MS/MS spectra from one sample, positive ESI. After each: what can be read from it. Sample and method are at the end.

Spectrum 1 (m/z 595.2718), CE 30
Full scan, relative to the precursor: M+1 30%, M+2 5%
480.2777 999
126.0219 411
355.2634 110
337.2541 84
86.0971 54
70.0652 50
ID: Likely formula C26H43NO9S2 ([M+NH4]+, ion C26H47N2O9S2+). Observed at 742 s.

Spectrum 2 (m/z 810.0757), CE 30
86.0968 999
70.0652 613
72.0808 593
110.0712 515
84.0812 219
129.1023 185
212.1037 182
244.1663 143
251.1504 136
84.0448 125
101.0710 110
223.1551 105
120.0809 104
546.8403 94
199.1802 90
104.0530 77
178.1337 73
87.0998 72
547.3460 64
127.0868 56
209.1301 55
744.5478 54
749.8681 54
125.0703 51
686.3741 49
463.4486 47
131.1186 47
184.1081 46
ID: Low-mass fragments fit 129.1023 C6H13N2O+, 127.0868 C6H11N2O+, 120.0809 C8H10N+, 110.0712 C5H8N3+, 101.0710 C4H9N2O+, 86.0968 C5H12N+, 84.0812 C5H10N+, 84.0448 C4H6NO+, 72.0808 C4H10N+, 70.0652 C4H8N+. No formula scored well. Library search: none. The spectrum may be mixed. Observed at 742 s.

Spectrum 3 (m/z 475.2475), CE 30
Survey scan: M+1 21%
475.2471 999 C22H39N2O7S+ precursor
85.0289 338 C4H5O2+
253.1439 134 C14H21O4+
122.0271 61 C3H8NO2S+
60.0808 56 C3H10N+
151.1113 41 C10H15O+
130.0859 41 C6H12NO2+
169.1223 37 C10H17O2+
164.0373 34 C5H10NO3S+
123.1166 31 C9H15+
144.1028 29 C7H14NO2+
81.0700 26 C6H9+
109.1011 25 C8H13+
256.1529 21
67.0541 17 C5H7+
116.0699 15 C5H10NO2+
298.1988 14
ID: Likely formula C22H38N2O7S ([M+H]+, ion C22H39N2O7S+). Observed at 744 s.
Possible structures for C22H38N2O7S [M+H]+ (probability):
- CCCCCC=CC(CC(=O)OC(CC(=O)[O-])C[N+](C)(C)C)SCC(NC(C)=O)C(=O)O (in silico), p=0.15
- something else, p=0.85

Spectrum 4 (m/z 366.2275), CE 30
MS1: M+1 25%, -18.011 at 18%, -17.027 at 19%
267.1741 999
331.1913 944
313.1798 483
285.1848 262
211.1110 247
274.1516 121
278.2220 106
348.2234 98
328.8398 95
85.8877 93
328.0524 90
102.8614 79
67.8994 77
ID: Precursor loses H2O + NH3 to 331.1913. Ranked ion formulas (unconfirmed): C20H32NO5+ (52% of fragment height). Under C20H32NO5+: fragment formulas: 331.1913 C20H27O4+, 313.1798 C20H25O3+, 285.1848 C19H25O2+, 267.1741 C19H23O+. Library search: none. Observed at 745 s.

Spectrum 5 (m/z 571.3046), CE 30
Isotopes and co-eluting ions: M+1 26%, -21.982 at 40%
571.3051 999 C26H48N2NaO8S+ precursor
85.0289 180 C4H5O2+
130.0499 162 C5H8NO3+
60.0810 70 C3H10N+
84.0451 58 C4H6NO+
122.0270 43 C3H8NO2S+
144.1021 35 C7H14NO2+
86.0967 33 C5H12N+
93.0699 31 C7H9+
79.0543 31 C6H7+
119.0852 30 C9H11+
145.1012 29 C11H13+
95.0855 24 C7H11+
162.0222 24 C5H8NO3S+
164.0373 22 C5H10NO3S+
105.0691 20 C8H9+
70.0650 20 C4H8N+
88.0394 19 C3H6NO2+
81.0701 18 C6H9+
187.1475 18 C14H19+
91.0544 17 C7H7+
211.1471 16
146.0264 15 C5H8NO2S+
130.0864 15 C6H12NO2+
67.0543 14 C5H7+
133.1009 14 C10H13+
72.0807 14 C4H10N+
185.1332 12 C14H17+
ID: Tentative composition C26H48N2NaO8S+. This ion alone may not settle the call. Observed at 746 s.

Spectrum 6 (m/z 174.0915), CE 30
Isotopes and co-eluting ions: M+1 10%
174.0915 999 C11H12NO+ precursor
146.0601 290 C9H8NO+ (loss of C2H4)
ID: Likely formula C11H11NO ([M+H]+, ion C11H12NO+). Observed at 746 s.
Possible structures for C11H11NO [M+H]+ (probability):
- 2-(4-ethoxyphenyl)prop-2-enenitrile, C=C(C#N)c1ccc(OCC)cc1, p=0.12
- 3-ethoxyinden-1-imine, CCOC1=CC(=N)c2ccccc21, p=0.04
- something else, p=0.84

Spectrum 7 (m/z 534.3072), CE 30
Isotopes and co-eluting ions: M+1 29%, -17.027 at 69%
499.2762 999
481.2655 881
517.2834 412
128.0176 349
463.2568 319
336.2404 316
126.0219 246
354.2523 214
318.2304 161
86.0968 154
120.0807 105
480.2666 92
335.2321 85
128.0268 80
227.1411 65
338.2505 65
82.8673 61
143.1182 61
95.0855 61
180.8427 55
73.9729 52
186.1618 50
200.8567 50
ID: Low-mass fragments fit 143.1182 C7H15N2O+, 120.0807 C8H10N+, 95.0855 C7H11+, 86.0968 C5H12N+. No formula scored well. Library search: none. Observed at 748 s.

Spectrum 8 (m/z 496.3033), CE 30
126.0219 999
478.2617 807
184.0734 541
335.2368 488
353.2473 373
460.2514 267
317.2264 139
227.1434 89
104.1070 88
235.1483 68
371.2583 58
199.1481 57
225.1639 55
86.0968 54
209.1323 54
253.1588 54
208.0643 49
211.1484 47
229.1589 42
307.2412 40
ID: Likely formula C23H46NO8P ([M+H]+, ion C23H47NO8P+). The spectrum may be mixed. Observed at 748 s.

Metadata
MS platform: Thermo Q Exactive Orbitrap
Sample: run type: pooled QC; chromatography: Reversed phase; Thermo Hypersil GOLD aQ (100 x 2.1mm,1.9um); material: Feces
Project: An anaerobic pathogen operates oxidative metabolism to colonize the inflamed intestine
